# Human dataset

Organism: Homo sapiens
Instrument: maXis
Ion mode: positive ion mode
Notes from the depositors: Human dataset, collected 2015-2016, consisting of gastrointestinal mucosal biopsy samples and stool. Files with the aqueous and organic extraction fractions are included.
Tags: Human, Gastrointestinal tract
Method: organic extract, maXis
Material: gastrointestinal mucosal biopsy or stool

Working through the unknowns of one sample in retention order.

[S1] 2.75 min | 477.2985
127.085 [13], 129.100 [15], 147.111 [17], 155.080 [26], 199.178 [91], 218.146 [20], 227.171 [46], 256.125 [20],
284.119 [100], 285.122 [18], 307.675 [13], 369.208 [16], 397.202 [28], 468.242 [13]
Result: No confident match or formula.

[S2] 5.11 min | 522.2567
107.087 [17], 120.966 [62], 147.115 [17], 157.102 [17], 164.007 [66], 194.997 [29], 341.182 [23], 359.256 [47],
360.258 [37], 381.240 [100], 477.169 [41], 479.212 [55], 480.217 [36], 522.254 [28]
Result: Tentative composition C25H42NNaO7P+.
Annotated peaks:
147.115: C11H15+
164.007: C2H8NNaO4P+
479.212: C23H37NaO7P+ (C2H5N lost)
522.254: C25H42NNaO7P+ (precursor)

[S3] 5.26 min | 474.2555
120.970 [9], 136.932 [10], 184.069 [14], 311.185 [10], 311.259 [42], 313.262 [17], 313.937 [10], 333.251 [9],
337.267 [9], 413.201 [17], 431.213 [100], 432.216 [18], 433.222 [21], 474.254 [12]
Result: Tentatively the lipid LPE 16:1 (C21H42NO7P, [M+Na]+).
Annotated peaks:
311.259: C19H35O3+
337.267: C19H38NaO3+
431.213: C19H37NaO7P+ (C2H5N lost)
474.254: C21H42NNaO7P+ (precursor)

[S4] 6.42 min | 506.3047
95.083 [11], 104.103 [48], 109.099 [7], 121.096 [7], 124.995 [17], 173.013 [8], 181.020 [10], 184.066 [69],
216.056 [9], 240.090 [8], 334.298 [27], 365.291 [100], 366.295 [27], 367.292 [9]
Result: Low-mass fragments fit 121.096 C4H13N2O2+.

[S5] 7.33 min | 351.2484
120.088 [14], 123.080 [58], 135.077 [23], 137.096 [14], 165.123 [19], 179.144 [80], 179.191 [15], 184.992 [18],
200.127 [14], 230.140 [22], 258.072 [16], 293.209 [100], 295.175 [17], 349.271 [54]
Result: No confident match or formula.

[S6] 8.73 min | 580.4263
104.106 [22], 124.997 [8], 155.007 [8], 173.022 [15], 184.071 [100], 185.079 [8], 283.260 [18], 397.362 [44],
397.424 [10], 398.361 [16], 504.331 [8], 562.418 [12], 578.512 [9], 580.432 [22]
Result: Losses from the precursor: H2O to 562.418. Low-mass fragments fit 104.106 C5H14NO+.

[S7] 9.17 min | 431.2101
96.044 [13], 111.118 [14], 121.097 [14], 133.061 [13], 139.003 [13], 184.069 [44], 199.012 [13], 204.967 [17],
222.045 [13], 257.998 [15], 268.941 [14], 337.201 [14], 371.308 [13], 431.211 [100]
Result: No confident match or formula.

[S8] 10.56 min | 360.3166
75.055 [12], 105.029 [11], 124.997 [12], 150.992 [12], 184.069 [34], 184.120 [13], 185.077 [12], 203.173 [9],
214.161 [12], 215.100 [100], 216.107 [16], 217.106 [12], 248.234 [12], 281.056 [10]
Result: Low-mass fragments fit 75.055 C2H7N2O+.

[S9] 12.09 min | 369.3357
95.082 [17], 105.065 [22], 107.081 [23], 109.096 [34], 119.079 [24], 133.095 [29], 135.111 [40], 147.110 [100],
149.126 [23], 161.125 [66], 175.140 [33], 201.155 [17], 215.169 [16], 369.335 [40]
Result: Low-mass fragments fit 135.111 C5H15N2O2+, 133.095 C5H13N2O2+.

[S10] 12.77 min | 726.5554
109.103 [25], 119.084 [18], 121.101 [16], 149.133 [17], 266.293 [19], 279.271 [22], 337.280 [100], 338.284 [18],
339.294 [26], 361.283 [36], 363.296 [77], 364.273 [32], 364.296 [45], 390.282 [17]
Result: Low-mass fragments fit 149.133 C11H17+, 121.101 C9H13+.
